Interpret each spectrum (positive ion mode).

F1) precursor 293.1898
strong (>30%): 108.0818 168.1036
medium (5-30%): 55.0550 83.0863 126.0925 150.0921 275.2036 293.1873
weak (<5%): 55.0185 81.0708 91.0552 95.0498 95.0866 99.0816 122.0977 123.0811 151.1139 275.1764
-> Tentative composition C21H25O+. Possibly formed in the source. Much of the strong signal is not assigned to this ion. RT = 5.3 min

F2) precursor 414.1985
strong (>30%): 126.0231 [C2H8NO3S+] 151.0768 [C9H11O2+]
medium (5-30%): 69.0706 [C5H9+] 95.0864 [C7H11+] 123.0816 [C8H11O+] 191.1084 264.1290 [C11H22NO4S+] 271.1714 289.1823
weak (<5%): 81.0706 177.0926 276.1283 [C12H22NO4S+] 414.1962 [C20H32NO6S+ (precursor)]
-> Likely formula C20H31NO6S ([M+H]+, ion C20H32NO6S+). A better scan would help confirm this. (p = 0.84). RT = 5.4 min.
Possible structures for C20H31NO6S [M+H]+ (probability): Cc1c(O)cc2c(c1C)OC(C)(CCCC(C)C(=O)NCCS(=O)(=O)O)CC2 (in silico), p=0.17; not listed, p=0.83

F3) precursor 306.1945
strong (>30%): 113.0607 [C6H9O2+]
medium (5-30%): 55.0551 [C4H7+] 59.0499 [C3H7O+] 67.0548 [C5H7+] 93.0711 [C7H9+] 95.0498 [C6H7O+] 97.0656 [C6H9O+] 101.0607 [C5H9O2+] 109.1016 [C8H13+] 111.0815 [C7H11O+] 125.0979 [C8H13O+] 180.1034 181.1074 [C7H17O5+]
-> Tentative composition C14H28NO6+. (p = 0.59). RT = 5.4 min

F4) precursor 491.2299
strong (>30%): 88.0401 [C3H6NO2+]
medium (5-30%): 55.0548 [C4H7+] 67.0548 [C5H7+] 79.0548 [C6H7+] 81.0705 [C6H9+] 91.0552 [C7H7+] 93.0708 [C7H9+] 95.0861 [C7H11+] 105.0710 [C8H9+] 107.0505 [C7H7O+] 109.1026 [C8H13+] 119.0865 [C9H11+] 120.0129 [C3H6NO2S+] 135.0817 [C9H11O+] 189.1655 235.2381 402.1805 491.2269 [C22H39N2O6S2+ (precursor)]
-> Tentative composition C22H39N2O6S2+. A better scan would help confirm this. (p = 0.63). RT = 5.4 min

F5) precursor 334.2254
strong (>30%): 69.0706 [C5H9+] 97.0657 [C6H9O+] 101.0608 [C5H9O2+] 113.0608 [C6H9O2+]
medium (5-30%): 55.0550 [C4H7+] 57.0342 [C3H5O+] 59.0499 [C3H7O+] 79.0549 [C6H7+] 81.0705 [C6H9+] 91.0551 [C7H7+] 95.0865 [C7H11+] 99.0449 [C5H7O2+] 109.0659 [C7H9O+] 111.0815 [C7H11O+] 115.0767 [C6H11O2+] 123.0814 [C8H11O+] 131.0717 [C6H11O3+] 169.0875 [C9H13O3+]
-> Likely formula C16H28O6 ([M+NH4]+, ion C16H32NO6+). (p = 0.87). RT = 5.4 min

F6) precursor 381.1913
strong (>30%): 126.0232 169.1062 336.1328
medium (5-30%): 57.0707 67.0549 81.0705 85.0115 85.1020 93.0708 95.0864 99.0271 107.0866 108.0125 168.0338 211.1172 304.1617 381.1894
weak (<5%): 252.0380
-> Tentative composition C18H30NaO7+. Another ion of the same compound would help confirm this. Much of the strong signal is not assigned to this ion. RT = 5.5 min

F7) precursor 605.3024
strong (>30%): 180.1036 [C10H14NO2+] 303.1730
medium (5-30%): 120.0819 [C8H10N+] 124.0771 [C7H10NO+] 138.0930 [C8H12NO+] 243.1145 285.1246 301.1213 301.1575 303.1378 [C21H19O2+] 480.2162 564.1498
weak (<5%): 255.1149 384.3248 410.7044 420.9901 505.1373
-> Likely formula C33H40N4O7 ([M+H]+, ion C33H41N4O7+). A better scan would help confirm this. (p = 0.75). RT = 5.5 min

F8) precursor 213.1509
strong (>30%): 93.0707 [C7H9+] 109.1024 [C8H13+] 121.1024 [C9H13+] 137.0975 [C9H13O+] 149.1340 [C11H17+] 177.1285 [C12H17O+] 195.1398 [C12H19O2+]
medium (5-30%): 67.0548 [C5H7+] 69.0704 [C5H9+] 83.0862 [C6H11+] 88.0765 97.0659 [C6H9O+] 107.0865 [C8H11+] 109.0659 [C7H9O+] 111.0816 [C7H11O+] 115.0765 [C6H11O2+] 119.0863 [C9H11+] 135.1185 [C10H15+]
-> Tentative composition C12H21O3+. A better scan would help confirm this. (p = 0.78). RT = 5.5 min

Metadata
Sample origin: Mus musculus
Instrument: Q Exactive
Title: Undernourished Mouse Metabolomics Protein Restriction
